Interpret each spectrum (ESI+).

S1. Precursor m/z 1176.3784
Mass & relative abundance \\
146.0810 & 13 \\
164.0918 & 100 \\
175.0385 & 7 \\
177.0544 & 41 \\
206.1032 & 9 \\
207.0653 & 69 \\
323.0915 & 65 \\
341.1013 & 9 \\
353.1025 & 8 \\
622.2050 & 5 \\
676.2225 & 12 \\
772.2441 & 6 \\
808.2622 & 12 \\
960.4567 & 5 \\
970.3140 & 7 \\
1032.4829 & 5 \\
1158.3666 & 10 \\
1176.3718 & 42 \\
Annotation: Losses from the precursor: H2O to 1158.3666. Fragments with one fitting formula: 146.0810 C6H12NO3+. No formula scored well. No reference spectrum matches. Observed at 4.4 min.

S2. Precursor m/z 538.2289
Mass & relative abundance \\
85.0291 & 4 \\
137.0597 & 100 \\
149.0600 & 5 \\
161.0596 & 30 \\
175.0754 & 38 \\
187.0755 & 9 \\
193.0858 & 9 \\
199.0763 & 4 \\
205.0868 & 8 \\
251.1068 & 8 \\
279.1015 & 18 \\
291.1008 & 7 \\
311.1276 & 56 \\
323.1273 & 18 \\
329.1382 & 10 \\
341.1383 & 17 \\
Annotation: Tentatively COc1cc(C2Oc3c(OC)cc(C=CCO)cc3C2COC2OC(CO)C(O)C(O)C2O)ccc1O or a related isomer (C26H32O11, [M+NH4]+). Likely class: 2-arylbenzofuran flavonoids. Confidence 0.51. Observed at 4.4 min.
Ranked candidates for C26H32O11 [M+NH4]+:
  0.30 Dehydrodiconiferyl alcohol 4-O-beta-D-glucopyranoside, COc1cc(C2Oc3c(OC)cc(C=CCO)cc3C2CO)ccc1OC1OC(CO)C(O)C(O)C1O
  0.05 COc1cc(C2Oc3c(OC)cc(C=CCO)cc3C2COC2OC(CO)C(O)C(O)C2O)ccc1O
  0.05 COc1cc(C2Oc3c(OC)cc(C=CCOC4OC(CO)C(O)C(O)C4O)cc3C2CO)ccc1O
  0.60 not listed
Peak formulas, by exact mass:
  341.1383: C20H21O5+
  329.1382: C19H21O5+
  311.1276: C19H19O4+
  291.1008: C19H15O3+
  279.1015: C18H15O3+
  251.1068: C17H15O2+
  205.0868: C12H13O3+
  193.0858: C11H13O3+
  187.0755: C12H11O2+
  175.0754: C11H11O2+
  161.0596: C10H9O2+
  149.0600: C9H9O2+
  137.0597: C8H9O2+
  85.0291: C4H5O2+

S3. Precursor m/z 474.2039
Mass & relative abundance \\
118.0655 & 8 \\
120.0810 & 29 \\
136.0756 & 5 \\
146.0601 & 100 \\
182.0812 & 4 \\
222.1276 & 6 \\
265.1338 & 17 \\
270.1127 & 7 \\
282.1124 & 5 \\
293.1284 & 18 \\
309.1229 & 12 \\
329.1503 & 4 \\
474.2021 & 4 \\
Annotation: Likely formula C27H27N3O5 ([M+H]+, ion C27H28N3O5+). Likely class: Carboxylic acids and derivatives. Confidence 0.73. Observed at 4.5 min.
Peak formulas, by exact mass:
  474.2021: precursor
  309.1229: C18H17N2O3+
  293.1284: C18H17N2O2+
  282.1124: C17H16NO3+
  270.1127: C16H16NO3+
  265.1338: C17H17N2O+
  222.1276: C16H16N+
  146.0601: C9H8NO+
  136.0756: C8H10NO+
  120.0810: C8H10N+
  118.0655: C8H8N+

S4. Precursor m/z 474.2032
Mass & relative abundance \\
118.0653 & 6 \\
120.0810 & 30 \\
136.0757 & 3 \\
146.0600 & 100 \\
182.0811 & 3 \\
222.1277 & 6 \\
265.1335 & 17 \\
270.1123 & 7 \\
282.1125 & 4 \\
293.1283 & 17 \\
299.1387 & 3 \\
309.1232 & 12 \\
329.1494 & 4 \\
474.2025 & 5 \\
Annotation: Likely formula C27H27N3O5 ([M+H]+, ion C27H28N3O5+). Likely class: Carboxylic acids and derivatives. Confidence 0.73. Observed at 4.5 min.
Peak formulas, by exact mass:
  474.2025: precursor
  329.1494: C18H21N2O4+
  309.1232: C18H17N2O3+
  293.1283: C18H17N2O2+
  282.1125: C17H16NO3+
  270.1123: C16H16NO3+
  265.1335: C17H17N2O+
  222.1277: C16H16N+
  146.0600: C9H8NO+
  120.0810: C8H10N+
  118.0653: C8H8N+

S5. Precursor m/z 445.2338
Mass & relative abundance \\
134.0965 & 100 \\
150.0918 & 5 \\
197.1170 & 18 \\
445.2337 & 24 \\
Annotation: Formula candidates: C24H33N2O6+ (82% of fragment height). The first would be C24H32N2O6 as [M+H]+. Assuming C24H33N2O6+: fragments: 197.1170 C11H17O3+, 150.0918 C9H12NO+, 134.0965 C9H12N+. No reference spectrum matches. Observed at 4.5 min.

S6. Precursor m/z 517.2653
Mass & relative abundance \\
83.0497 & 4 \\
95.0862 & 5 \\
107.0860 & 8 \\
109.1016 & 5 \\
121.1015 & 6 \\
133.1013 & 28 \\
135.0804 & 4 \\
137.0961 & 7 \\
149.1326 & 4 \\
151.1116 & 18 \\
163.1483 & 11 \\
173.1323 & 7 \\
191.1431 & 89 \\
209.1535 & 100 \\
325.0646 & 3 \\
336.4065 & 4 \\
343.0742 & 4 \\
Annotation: Tentatively Eriojaposide B, CC1=CC(=O)CC(C)(C)C1C=CC(C)OC1OC(COC2OC(C)C(O)C(O)C2O)C(O)C(O)C1O or a related isomer (C25H40O11, [M+H]+). Likely class: Fatty Acyls. Confidence 0.51. Observed at 4.6 min.
Peak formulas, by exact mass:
  209.1535: C13H21O2+
  191.1431: C13H19O+
  173.1323: C13H17+
  163.1483: C12H19+
  151.1116: C10H15O+
  137.0961: C9H13O+
  133.1013: C10H13+
  121.1015: C9H13+
  109.1016: C8H13+
  107.0860: C8H11+
  95.0862: C7H11+

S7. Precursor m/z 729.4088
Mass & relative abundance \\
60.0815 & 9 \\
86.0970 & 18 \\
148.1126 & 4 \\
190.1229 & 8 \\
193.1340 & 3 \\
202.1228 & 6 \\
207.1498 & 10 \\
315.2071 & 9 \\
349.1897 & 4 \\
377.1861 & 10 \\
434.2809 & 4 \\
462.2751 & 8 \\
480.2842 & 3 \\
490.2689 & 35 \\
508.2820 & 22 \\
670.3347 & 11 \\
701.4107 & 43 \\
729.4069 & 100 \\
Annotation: Losses from the precursor: CO to 701.4107, C3H9N to 670.3347. Fragments with one fitting formula: 148.1126 C10H14N+, 86.0970 C5H12N+, 60.0815 C3H10N+. Possible markers: 86.0970 (leucine or isoleucine immonium). No formula scored well. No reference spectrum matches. Observed at 4.5 min.

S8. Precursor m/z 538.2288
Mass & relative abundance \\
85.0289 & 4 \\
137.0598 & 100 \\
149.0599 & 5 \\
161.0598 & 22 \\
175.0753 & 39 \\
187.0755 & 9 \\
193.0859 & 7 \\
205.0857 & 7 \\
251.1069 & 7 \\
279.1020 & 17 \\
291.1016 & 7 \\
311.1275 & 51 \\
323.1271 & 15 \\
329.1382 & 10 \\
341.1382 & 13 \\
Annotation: Tentatively COc1cc(C2Oc3c(OC)cc(C=CCO)cc3C2COC2OC(CO)C(O)C(O)C2O)ccc1O or a related isomer (C26H32O11, [M+NH4]+). Likely class: 2-arylbenzofuran flavonoids. Confidence 0.51. Observed at 4.4 min.
Ranked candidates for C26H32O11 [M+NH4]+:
  0.30 Dehydrodiconiferyl alcohol 4-O-beta-D-glucopyranoside, COc1cc(C2Oc3c(OC)cc(C=CCO)cc3C2CO)ccc1OC1OC(CO)C(O)C(O)C1O
  0.05 COc1cc(C2Oc3c(OC)cc(C=CCO)cc3C2COC2OC(CO)C(O)C(O)C2O)ccc1O
  0.05 COc1cc(C2Oc3c(OC)cc(C=CCOC4OC(CO)C(O)C(O)C4O)cc3C2CO)ccc1O
  0.60 not listed
Peak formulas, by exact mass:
  341.1382: C20H21O5+
  329.1382: C19H21O5+
  311.1275: C19H19O4+
  291.1016: C19H15O3+
  279.1020: C18H15O3+
  251.1069: C17H15O2+
  205.0857: C12H13O3+
  193.0859: C11H13O3+
  187.0755: C12H11O2+
  175.0753: C11H11O2+
  161.0598: C10H9O2+
  149.0599: C9H9O2+
  137.0598: C8H9O2+
  85.0289: C4H5O2+

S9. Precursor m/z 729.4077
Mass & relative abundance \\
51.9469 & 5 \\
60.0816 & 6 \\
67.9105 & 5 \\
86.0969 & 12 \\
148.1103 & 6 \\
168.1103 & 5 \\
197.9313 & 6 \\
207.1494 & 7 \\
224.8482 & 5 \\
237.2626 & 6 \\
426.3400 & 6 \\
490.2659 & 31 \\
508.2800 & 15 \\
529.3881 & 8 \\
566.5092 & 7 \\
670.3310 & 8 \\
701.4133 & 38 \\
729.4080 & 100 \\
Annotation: Losses from the precursor: CO to 701.4133, C3H9N to 670.3310. Fragments with one fitting formula: 86.0969 C5H12N+, 60.0816 C3H10N+. Possible markers: 86.0969 (leucine or isoleucine immonium). No formula scored well. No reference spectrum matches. Observed at 4.4 min.

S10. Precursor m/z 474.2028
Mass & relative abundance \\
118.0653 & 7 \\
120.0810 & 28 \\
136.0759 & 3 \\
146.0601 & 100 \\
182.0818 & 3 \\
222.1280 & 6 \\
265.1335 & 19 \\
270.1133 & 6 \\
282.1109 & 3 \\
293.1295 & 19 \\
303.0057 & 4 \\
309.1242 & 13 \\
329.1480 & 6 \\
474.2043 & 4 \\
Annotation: Likely formula C27H27N3O5 ([M+H]+, ion C27H28N3O5+). Likely class: Carboxylic acids and derivatives. Confidence 0.73. Observed at 4.6 min.
Peak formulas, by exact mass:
  474.2043: precursor
  329.1480: C18H21N2O4+
  309.1242: C18H17N2O3+
  293.1295: C18H17N2O2+
  270.1133: C16H16NO3+
  265.1335: C17H17N2O+
  222.1280: C16H16N+
  146.0601: C9H8NO+
  120.0810: C8H10N+
  118.0653: C8H8N+

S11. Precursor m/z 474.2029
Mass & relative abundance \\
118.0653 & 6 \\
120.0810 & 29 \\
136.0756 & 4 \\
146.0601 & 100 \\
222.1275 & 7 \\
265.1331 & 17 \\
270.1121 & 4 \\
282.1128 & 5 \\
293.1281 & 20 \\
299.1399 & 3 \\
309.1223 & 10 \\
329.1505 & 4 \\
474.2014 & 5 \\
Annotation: Likely formula C27H27N3O5 ([M+H]+, ion C27H28N3O5+). Likely class: Carboxylic acids and derivatives. Confidence 0.73. Observed at 4.4 min.
Peak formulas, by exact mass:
  474.2014: precursor
  309.1223: C18H17N2O3+
  293.1281: C18H17N2O2+
  282.1128: C17H16NO3+
  270.1121: C16H16NO3+
  265.1331: C17H17N2O+
  222.1275: C16H16N+
  146.0601: C9H8NO+
  120.0810: C8H10N+
  118.0653: C8H8N+

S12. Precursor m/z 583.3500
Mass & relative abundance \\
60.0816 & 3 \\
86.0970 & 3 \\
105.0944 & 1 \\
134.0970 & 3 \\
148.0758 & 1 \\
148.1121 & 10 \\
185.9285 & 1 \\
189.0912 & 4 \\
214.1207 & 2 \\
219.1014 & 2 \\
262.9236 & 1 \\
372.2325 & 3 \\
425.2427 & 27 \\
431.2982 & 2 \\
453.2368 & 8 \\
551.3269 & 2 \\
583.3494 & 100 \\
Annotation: Fragments with one fitting formula: 148.1121 C10H14N+, 134.0970 C9H12N+, 86.0970 C5H12N+, 60.0816 C3H10N+. No formula scored well. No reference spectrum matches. Observed at 4.5 min.

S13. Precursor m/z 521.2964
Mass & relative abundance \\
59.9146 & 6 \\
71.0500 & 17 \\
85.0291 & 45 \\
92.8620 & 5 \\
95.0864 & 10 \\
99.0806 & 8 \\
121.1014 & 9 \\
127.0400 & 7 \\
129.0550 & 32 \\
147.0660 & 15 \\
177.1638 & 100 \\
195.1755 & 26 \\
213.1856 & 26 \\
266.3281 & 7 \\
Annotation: Best ion formula, uncertain: C25H45O11+. Confidence 0.79. Observed at 4.5 min.
Peak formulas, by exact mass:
  213.1856: C13H25O2+
  195.1755: C13H23O+
  177.1638: C13H21+
  147.0660: C6H11O4+
  129.0550: C6H9O3+
  127.0400: C6H7O3+
  121.1014: C9H13+
  99.0806: C6H11O+
  95.0864: C7H11+
  85.0291: C4H5O2+
  71.0500: C4H7O+

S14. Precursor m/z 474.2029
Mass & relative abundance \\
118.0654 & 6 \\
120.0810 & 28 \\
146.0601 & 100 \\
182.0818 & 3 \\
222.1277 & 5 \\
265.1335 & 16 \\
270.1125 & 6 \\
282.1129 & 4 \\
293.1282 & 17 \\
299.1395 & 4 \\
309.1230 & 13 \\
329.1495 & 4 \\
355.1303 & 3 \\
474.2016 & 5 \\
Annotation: Likely formula C27H27N3O5 ([M+H]+, ion C27H28N3O5+). Likely class: Carboxylic acids and derivatives. Confidence 0.73. Observed at 4.6 min.
Peak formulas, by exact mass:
  474.2016: precursor
  309.1230: C18H17N2O3+
  293.1282: C18H17N2O2+
  282.1129: C17H16NO3+
  270.1125: C16H16NO3+
  265.1335: C17H17N2O+
  222.1277: C16H16N+
  146.0601: C9H8NO+
  120.0810: C8H10N+
  118.0654: C8H8N+

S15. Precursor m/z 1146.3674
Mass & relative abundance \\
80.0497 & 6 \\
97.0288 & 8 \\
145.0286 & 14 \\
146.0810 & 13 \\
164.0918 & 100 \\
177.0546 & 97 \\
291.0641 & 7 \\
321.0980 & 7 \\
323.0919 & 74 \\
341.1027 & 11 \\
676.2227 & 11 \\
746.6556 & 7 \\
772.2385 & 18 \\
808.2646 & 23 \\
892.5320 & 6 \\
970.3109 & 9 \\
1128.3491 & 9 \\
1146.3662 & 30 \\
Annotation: Fragments with one fitting formula: 146.0810 C6H12NO3+, 97.0288 C5H5O2+, 80.0497 C5H6N+. No formula scored well. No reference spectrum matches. Observed at 4.5 min.

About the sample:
Organism: Aglaonema commutatum
Instrument: Orbitrap Fusion
Run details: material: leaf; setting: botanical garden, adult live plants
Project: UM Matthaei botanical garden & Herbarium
